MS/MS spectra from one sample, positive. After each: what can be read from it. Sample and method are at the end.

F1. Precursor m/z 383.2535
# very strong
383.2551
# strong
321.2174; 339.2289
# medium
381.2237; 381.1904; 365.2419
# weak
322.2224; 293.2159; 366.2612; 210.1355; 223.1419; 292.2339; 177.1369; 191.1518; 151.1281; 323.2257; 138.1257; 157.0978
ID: Mass differences fit H2O to 365.2419. RT 3.1 min.

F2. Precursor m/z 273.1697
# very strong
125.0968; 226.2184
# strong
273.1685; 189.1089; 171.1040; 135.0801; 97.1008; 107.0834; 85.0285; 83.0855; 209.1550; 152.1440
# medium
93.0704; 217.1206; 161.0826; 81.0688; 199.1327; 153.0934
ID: Ion formula probably C14H25O5+. A better scan would help confirm this. RT 3.4 min.

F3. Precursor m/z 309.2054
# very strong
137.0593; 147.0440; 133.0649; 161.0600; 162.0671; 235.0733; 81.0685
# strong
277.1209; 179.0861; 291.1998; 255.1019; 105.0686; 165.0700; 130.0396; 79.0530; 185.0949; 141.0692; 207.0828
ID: Composition C18H29O4+; not identified further. A better scan would help confirm this. RT 4.1 min.

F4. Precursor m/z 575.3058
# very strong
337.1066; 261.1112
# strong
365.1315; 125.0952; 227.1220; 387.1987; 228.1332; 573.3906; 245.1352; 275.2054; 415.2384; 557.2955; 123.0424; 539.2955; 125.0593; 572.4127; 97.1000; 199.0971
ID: Composition C28H47O12+; not identified further. A better scan would help confirm this. Much of the strong signal is not assigned to this ion. RT 4.1 min.

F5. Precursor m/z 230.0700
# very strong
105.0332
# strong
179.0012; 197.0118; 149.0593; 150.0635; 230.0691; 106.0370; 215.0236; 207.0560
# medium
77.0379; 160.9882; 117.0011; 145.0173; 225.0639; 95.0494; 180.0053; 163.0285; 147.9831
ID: By mass alone: 95.0494 C6H7O+, 77.0379 C6H5+. RT 3.1 min.

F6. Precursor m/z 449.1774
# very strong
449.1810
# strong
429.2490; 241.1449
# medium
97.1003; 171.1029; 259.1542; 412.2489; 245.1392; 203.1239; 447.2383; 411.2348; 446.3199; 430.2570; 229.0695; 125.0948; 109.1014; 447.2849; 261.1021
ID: By mass alone: 109.1014 C8H13+. RT 3.9 min.

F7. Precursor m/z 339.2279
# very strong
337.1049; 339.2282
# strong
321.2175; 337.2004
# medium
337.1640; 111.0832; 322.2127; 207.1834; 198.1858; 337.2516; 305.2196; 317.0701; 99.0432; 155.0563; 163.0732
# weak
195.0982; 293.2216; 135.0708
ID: Ion formula probably C18H31N2O4+. RT 3.1 min.

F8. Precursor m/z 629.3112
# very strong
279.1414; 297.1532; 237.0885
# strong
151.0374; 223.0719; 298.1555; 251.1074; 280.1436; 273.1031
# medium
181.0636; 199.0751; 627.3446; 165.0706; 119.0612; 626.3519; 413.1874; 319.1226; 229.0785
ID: Unassigned. RT 3.4 min.

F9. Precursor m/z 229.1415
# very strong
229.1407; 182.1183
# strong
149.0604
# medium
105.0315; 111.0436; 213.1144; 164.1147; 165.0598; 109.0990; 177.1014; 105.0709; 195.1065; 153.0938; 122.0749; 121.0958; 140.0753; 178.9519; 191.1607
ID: By mass alone: 111.0436 C6H7O2+. RT 3.1 min.

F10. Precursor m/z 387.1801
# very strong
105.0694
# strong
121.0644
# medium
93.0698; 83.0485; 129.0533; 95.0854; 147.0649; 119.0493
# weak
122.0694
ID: Ion C22H27O6+, likely [M+H]+ of C22H26O6; structure open. RT 4.0 min.
Assigned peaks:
83.0485 = C5H7O+
93.0698 = C7H9+
95.0854 = C7H11+
105.0694 = C8H9+
119.0493 = C8H7O+
121.0644 = C8H9O+
147.0649 = C6H11O4+
Chance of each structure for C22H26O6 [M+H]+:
Cc1ccc(C2OC3COC(c4ccc(C)cc4)OC3C(C(O)CO)O2)cc1 (51%)
Cc1ccc(C2OCC(C3OC(c4ccc(C)cc4)OC3C(O)CO)O2)cc1 (5%)
Cc1ccc(C2OCC(C(O)C(O)C3COC(c4ccc(C)cc4)O3)O2)cc1 (4%)
not listed (40%)

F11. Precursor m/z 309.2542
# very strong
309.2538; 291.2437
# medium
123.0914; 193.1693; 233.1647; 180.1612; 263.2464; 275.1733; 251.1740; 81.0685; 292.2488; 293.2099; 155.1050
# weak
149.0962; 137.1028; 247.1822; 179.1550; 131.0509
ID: Ion formula probably C18H33N2O2+. RT 3.4 min.

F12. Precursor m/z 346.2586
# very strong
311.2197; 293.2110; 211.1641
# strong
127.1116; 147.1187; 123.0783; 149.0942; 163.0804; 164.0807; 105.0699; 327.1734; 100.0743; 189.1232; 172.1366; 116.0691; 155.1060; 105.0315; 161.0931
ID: Ion formula probably C18H36NO5+. Much of the strong signal is not assigned to this ion. RT 3.3 min.

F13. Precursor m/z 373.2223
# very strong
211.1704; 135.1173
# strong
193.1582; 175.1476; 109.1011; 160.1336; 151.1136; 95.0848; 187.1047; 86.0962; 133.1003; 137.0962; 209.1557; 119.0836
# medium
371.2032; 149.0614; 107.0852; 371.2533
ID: Mass differences fit C6H12O6 to 193.1582. By mass alone: 137.0962 C9H13O+, 109.1011 C8H13+, 107.0852 C8H11+, 95.0848 C7H11+, 86.0962 C5H12N+. Often a marker: 86.0962 (leucine or isoleucine immonium); isomers are possible. RT 3.0 min.

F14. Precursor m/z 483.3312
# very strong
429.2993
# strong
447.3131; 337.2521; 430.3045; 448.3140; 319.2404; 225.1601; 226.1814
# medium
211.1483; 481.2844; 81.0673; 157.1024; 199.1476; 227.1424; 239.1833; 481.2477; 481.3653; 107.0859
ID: Ion C27H47O7+, likely [M+H]+ of C27H46O7; structure open. RT 3.7 min.

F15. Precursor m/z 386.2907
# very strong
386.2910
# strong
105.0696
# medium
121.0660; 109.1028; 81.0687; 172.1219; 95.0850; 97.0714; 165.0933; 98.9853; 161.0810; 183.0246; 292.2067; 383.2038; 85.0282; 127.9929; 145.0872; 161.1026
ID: Ion formula probably C21H40NO5+. RT 4.0 min.

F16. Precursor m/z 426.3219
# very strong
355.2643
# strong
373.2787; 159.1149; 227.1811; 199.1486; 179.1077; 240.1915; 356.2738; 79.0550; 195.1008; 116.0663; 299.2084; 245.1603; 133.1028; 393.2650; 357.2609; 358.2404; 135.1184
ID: Ion formula probably C24H44NO5+. RT 4.0 min.

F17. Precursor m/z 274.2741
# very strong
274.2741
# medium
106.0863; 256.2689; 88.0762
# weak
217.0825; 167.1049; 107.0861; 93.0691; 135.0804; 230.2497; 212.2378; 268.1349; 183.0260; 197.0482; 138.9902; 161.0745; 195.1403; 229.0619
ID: Composition C16H36NO2+; not identified further. RT 3.9 min.

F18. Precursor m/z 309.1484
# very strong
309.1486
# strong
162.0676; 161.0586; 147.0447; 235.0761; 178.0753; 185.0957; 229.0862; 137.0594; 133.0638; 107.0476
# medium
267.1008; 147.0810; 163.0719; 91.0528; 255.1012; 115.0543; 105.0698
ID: Ion formula probably C20H21O3+. RT 4.1 min.
Assigned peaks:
105.0698 = C8H9+
115.0543 = C9H7+
133.0638 = C9H9O+
137.0594 = C8H9O2+
147.0810 = C10H11O+
161.0586 = C10H9O2+
162.0676 = C10H10O2+•
185.0957 = C13H13O+
229.0862 = C14H13O3+
255.1012 = C16H15O3+
267.1008 = C17H15O3+
309.1486 = precursor

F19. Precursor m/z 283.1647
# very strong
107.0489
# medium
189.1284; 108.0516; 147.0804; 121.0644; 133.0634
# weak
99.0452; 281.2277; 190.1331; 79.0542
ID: Tentative formulas, best first: C14H23N2O4+ 0.14. By mass alone: 107.0489 C7H7O+. RT 3.1 min.

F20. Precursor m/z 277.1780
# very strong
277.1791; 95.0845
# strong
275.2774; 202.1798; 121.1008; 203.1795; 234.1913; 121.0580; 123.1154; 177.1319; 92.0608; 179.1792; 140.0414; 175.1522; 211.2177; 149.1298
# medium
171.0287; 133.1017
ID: By mass alone: 121.1008 C9H13+. RT 4.2 min.

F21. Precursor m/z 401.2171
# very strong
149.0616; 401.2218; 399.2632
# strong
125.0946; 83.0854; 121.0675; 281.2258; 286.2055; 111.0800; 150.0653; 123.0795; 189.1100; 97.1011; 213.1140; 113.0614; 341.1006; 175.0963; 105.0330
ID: By mass alone: 111.0800 C7H11O+, 97.1011 C7H13+, 83.0854 C6H11+. RT 3.4 min.

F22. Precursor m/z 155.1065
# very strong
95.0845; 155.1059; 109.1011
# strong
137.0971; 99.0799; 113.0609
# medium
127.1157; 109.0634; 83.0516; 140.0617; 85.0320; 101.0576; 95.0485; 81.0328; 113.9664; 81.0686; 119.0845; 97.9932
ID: Ion C9H15O2+, likely [M+H]+ of C9H14O2; structure open. Class: Lactones. A better scan would help confirm this. RT 3.3 min.
Assigned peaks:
81.0328 = C5H5O+
95.0485 = C6H7O+
95.0845 = C7H11+
99.0799 = C6H11O+
109.1011 = C8H13+
119.0845 = C9H11+
155.1059 = precursor
Chance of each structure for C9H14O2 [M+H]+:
Octahydrocoumarin, trans-(-)-, O=C1CCC2CCCCC2O1 (30%)
5-pent-1-enyloxolan-2-one, CCCC=CC1CCC(=O)O1 (16%)
5-(3-methylbut-1-enyl)oxolan-2-one, CC(C)C=CC1CCC(=O)O1 (4%)
5-(2,2-dimethylcyclopropyl)oxolan-2-one, CC1(C)CC1C1CCC(=O)O1 (3%)
not listed (47%)

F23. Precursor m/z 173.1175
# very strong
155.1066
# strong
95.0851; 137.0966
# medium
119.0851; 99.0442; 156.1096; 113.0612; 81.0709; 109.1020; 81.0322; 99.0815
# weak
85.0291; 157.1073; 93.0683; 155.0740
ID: Ion C9H17O3+, likely [M+H]+ of C9H16O3; structure open. A better scan would help confirm this. RT 3.4 min.
Assigned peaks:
95.0851 = C7H11+
99.0442 = C5H7O2+
119.0851 = C9H11+
137.0966 = C9H13O+
155.1066 = C9H15O2+

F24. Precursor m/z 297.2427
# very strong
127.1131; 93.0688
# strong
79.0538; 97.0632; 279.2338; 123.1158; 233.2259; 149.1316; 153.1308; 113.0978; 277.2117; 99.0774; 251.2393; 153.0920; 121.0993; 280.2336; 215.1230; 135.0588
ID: Composition C18H33O3+; not identified further. RT 4.2 min.

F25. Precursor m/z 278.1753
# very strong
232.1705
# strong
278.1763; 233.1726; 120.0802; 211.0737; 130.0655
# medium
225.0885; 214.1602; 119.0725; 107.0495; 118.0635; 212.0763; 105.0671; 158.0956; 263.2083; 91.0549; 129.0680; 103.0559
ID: Composition C16H24NO3+; not identified further. A better scan would help confirm this. RT 3.1 min.

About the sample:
Species: Homo sapiens
Instrument: maXis
Treatment: antibiotic use within <1 month
Material: stool
Clinical group: born by C-section
Extract: 90% EtOH
Study: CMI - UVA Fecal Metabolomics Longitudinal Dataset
Tags: CMI, GNPS, Fecal, Metabolomics
